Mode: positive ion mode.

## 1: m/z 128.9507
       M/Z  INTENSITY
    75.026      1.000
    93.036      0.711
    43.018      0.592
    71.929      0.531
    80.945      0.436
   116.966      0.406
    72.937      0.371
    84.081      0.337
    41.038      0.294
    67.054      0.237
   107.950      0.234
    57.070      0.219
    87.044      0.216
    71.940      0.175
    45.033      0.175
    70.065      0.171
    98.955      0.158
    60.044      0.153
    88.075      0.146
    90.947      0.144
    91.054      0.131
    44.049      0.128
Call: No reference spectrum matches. No confident formula. Elutes at 2.8 min. Collision energy 35.

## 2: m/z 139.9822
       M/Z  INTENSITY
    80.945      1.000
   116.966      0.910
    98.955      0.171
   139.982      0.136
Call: Reads as inorganic or metal-containing ion. Elutes at 2.8 min. Collision energy 35.

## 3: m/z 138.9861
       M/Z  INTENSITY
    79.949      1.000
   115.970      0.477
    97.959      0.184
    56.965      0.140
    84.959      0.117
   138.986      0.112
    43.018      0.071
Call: Reads as inorganic or metal-containing ion. Elutes at 2.8 min. Collision energy 35.

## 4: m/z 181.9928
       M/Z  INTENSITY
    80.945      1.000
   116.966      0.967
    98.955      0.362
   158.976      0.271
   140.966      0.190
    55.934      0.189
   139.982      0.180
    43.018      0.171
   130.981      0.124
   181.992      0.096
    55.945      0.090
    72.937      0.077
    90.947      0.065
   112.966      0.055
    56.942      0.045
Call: Reads as inorganic or metal-containing ion. Elutes at 2.8 min. Collision energy 35.

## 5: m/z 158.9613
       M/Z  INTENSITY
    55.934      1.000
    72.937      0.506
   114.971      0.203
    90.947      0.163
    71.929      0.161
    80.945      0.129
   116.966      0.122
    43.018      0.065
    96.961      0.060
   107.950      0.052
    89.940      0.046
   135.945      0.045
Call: Reads as inorganic or metal-containing ion. Elutes at 2.9 min. Collision energy 35.

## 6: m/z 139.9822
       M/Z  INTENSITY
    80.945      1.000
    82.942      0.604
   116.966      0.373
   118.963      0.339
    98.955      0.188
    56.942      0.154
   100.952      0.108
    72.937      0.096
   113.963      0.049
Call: Reads as inorganic or metal-containing ion. Elutes at 2.9 min. Collision energy 35.

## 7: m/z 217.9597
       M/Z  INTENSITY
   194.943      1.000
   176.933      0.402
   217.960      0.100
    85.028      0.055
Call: Likely salt cluster ion: C4H7NO3NaK2+. Elutes at 2.9 min. Collision energy 35.

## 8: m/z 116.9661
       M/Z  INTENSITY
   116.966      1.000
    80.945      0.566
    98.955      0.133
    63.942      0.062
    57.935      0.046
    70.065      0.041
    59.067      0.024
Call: Reads as inorganic or metal-containing ion. Elutes at 2.9 min. Collision energy 35.

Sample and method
Organism: Homo sapiens
Acquired on: Thermo Orbitrap Fusion Lumos Tribrid
Treatment: CD19 CAR T cell therapy
Method: reversed-phase positive
Clinical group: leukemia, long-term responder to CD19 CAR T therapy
Time: day 28 after CAR T infusion
Material: bone marrow serum
This injection: outcome: Long-term responders
Dataset: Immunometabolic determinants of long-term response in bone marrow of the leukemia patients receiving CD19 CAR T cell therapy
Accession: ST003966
